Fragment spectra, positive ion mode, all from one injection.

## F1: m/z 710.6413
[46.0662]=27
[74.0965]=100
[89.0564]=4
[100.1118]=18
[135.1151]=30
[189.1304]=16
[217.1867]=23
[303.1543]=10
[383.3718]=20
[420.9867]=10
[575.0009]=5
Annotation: Fragments with one fitting formula: 100.1118 C6H14N+, 74.0965 C4H12N+, 46.0662 C2H8N+.

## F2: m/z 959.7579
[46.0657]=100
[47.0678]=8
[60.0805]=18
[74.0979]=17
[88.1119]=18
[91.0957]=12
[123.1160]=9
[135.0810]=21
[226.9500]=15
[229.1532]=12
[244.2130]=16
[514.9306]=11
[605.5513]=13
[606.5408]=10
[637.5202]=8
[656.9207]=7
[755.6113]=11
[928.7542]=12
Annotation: Fragments with one fitting formula: 135.0810 C9H11O+, 88.1119 C5H14N+, 60.0805 C3H10N+, 46.0657 C2H8N+.

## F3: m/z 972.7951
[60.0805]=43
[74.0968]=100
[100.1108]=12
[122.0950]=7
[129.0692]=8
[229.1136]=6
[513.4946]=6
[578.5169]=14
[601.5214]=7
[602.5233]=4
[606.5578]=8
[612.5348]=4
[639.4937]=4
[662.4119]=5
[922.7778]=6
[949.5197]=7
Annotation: Fragments with one fitting formula: 129.0692 C10H9+, 100.1108 C6H14N+, 74.0968 C4H12N+, 60.0805 C3H10N+.

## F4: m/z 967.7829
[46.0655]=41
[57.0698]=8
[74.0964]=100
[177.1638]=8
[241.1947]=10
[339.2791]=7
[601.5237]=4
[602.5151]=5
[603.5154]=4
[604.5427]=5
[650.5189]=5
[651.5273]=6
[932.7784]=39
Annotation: Fragments with one fitting formula: 74.0964 C4H12N+, 57.0698 C4H9+, 46.0655 C2H8N+.

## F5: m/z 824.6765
[152.0547]=7 "C4H10NO5+"
[161.1308]=22
[184.0735]=9
[262.2202]=8
[285.2406]=17 "C17H33O3+"
[326.1123]=7
[361.2753]=6
[466.1478]=11
[522.4574]=7
[525.3950]=81 "C34H53O4+"
[527.4080]=34 "C34H55O4+"
[540.3627]=6
[601.5173]=100 "C39H69O4+"
[602.5144]=21 "C38H68NO4+"
[603.5151]=7
[690.9315]=8
[756.5388]=8
[807.6439]=7 "C52H87O6+ (loss of NH3)"
Annotation: Best ion formula, uncertain: C52H90NO6+. Class: Glycerolipids.

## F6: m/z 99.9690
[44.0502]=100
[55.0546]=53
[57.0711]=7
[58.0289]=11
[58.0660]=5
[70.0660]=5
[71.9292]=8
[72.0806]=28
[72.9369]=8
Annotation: No confident match or formula.

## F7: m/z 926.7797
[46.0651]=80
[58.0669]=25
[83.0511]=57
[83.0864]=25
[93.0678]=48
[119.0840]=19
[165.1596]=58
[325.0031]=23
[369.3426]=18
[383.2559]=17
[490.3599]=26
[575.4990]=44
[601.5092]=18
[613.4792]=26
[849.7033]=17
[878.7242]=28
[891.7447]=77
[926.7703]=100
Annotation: Losses from the precursor: H2O + NH3 to 891.7447. Fragments with one fitting formula: 83.0864 C6H11+, 46.0651 C2H8N+.

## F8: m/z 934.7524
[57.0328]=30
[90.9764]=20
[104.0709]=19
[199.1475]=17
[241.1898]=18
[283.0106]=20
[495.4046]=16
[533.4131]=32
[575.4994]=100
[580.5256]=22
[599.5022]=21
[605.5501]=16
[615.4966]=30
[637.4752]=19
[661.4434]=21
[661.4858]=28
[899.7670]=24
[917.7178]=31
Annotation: Fragments with one fitting formula: 104.0709 C4H10NO2+, 57.0328 C3H5O+.

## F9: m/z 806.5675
[74.0962]=31 "C4H12N+"
[86.0609]=19 "C4H8NO+"
[97.0646]=8 "C6H9O+"
[164.0107]=7 "C4H7NO4P+"
[184.0749]=39 "C12H10NO+"
[265.2475]=6
[489.9776]=8
[495.4484]=16
[497.3319]=11
[507.3983]=6
[526.3851]=9
[531.3907]=7
[577.5212]=12
[621.9364]=7
[747.4939]=12 "C43H72O8P+ (loss of C3H9N)"
[748.5320]=7 "C43H75NO7P+ (loss of C3H6O)"
[775.5507]=6 "C45H78NO7P+•"
[806.5628]=100 "C46H81NO8P+ (precursor)"
Annotation: Probably PC 38:6, C46H80NO8P, as [M+H]+.

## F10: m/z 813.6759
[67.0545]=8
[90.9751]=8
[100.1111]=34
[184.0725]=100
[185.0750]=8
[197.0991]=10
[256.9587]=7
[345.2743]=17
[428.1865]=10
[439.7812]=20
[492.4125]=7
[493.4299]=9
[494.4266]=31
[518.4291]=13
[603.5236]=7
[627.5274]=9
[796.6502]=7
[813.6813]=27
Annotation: Fragments with one fitting formula: 100.1111 C6H14N+, 67.0545 C5H7+.

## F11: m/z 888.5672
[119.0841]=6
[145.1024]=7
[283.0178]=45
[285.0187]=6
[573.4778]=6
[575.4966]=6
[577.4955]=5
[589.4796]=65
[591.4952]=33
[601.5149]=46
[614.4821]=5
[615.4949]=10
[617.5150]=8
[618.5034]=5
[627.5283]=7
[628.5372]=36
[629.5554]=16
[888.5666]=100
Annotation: Unknown.

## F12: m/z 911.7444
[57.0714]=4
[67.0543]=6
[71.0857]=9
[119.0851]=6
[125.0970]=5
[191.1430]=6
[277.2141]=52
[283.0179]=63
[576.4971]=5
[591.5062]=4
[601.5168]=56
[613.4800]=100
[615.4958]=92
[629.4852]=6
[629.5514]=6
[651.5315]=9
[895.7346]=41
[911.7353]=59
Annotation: Fragments with one fitting formula: 119.0851 C9H11+, 71.0857 C5H11+, 67.0543 C5H7+.

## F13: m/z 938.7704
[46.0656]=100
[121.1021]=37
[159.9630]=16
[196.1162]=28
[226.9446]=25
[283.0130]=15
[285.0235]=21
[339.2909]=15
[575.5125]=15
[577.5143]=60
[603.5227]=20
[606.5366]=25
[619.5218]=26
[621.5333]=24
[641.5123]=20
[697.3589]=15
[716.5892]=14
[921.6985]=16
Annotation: Fragments with one fitting formula: 121.1021 C9H13+, 46.0656 C2H8N+.

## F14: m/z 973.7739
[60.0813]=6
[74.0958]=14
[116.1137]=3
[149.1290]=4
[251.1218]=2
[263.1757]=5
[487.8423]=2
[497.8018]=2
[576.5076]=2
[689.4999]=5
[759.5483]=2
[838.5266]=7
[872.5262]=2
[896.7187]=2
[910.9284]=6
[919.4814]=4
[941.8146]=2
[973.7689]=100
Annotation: Fragments with one fitting formula: 74.0958 C4H12N+, 60.0813 C3H10N+.

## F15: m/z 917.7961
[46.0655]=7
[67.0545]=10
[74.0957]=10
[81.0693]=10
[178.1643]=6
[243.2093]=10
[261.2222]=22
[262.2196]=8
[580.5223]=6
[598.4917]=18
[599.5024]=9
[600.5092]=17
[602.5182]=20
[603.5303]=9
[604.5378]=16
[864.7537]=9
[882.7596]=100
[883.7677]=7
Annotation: Losses from the precursor: H2O + NH3 to 882.7596. Fragments with one fitting formula: 81.0693 C6H9+, 74.0957 C4H12N+, 67.0545 C5H7+, 46.0655 C2H8N+.

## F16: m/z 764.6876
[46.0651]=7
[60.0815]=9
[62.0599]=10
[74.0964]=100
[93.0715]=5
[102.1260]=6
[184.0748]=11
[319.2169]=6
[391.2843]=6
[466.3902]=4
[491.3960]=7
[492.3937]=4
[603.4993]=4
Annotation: Fragments with one fitting formula: 74.0964 C4H12N+, 62.0599 C2H8NO+, 60.0815 C3H10N+, 46.0651 C2H8N+.

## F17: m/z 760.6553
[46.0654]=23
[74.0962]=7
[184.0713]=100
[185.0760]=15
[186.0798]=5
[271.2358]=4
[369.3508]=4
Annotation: Fragments with one fitting formula: 74.0962 C4H12N+, 46.0654 C2H8N+.

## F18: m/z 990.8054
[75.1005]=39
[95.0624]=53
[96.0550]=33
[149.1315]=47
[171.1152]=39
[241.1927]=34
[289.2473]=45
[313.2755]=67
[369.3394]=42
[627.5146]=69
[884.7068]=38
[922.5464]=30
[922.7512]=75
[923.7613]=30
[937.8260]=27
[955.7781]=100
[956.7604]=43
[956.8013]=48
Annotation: Fragments with one fitting formula: 96.0550 C4H6N3+.

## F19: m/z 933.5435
[46.0677]=3
[60.0825]=4
[88.1138]=8
[121.0662]=4
[283.0168]=7
[286.9912]=31 "C8H9NaO8P+"
[496.4140]=3
[613.4576]=7
[630.4998]=4
[656.5635]=9
[659.5187]=5
[659.8299]=4
[760.4755]=3
[870.7504]=3
[873.6832]=6
[897.7422]=4
[899.7686]=4
[933.5444]=100 "C49H83NaO13P+ (precursor)"
Annotation: Tentatively the lipid PI 40:6 (C49H83O13P, [M+Na]+).

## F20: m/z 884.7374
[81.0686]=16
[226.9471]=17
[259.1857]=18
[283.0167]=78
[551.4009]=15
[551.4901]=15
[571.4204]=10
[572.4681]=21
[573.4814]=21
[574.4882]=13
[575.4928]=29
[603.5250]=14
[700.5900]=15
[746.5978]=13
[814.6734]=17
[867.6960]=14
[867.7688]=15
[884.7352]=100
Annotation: No confident match or formula.

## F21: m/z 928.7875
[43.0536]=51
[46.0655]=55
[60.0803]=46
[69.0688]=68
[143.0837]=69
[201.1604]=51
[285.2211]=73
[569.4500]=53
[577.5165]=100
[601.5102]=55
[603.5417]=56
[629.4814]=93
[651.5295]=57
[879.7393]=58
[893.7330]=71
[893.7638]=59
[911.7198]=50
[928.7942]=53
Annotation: Fragments with one fitting formula: 69.0688 C5H9+, 60.0803 C3H10N+, 46.0655 C2H8N+, 43.0536 C3H7+.

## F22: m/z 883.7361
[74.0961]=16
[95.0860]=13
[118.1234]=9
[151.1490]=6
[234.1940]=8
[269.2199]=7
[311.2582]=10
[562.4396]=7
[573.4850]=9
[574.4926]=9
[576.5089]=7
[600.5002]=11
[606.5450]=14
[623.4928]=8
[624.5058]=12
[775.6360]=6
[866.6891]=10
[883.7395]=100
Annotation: Fragments with one fitting formula: 151.1490 C11H19+, 118.1234 C6H16NO+, 95.0860 C7H11+, 74.0961 C4H12N+.

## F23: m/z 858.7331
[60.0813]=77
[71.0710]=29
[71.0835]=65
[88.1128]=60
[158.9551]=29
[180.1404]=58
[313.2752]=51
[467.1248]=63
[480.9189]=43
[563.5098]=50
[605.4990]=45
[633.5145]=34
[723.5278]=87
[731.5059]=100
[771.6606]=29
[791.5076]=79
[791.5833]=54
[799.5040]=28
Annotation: Fragments with one fitting formula: 88.1128 C5H14N+, 60.0813 C3H10N+.

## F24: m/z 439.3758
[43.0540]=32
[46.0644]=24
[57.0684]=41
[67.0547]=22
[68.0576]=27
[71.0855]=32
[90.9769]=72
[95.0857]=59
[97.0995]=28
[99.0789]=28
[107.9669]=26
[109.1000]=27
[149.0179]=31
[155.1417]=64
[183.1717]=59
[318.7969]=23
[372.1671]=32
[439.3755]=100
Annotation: Ion formula C27H51O4+; adduct and structure open. This scan alone may not settle the call. Much of the strong signal is not assigned to this ion.

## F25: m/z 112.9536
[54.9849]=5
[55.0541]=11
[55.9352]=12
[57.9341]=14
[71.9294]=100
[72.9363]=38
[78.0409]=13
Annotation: Reads as inorganic or metal-containing ion.

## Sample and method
Organism: Homo sapiens
MS platform: 6545 Q-TOF LC/MS
Study: Metabolomics Workbench ST001753 - GNPS Modifying Chromatography Conditions for Improved Unknown Feature Identification in Untargeted Metabolomics
Keywords: GNPS
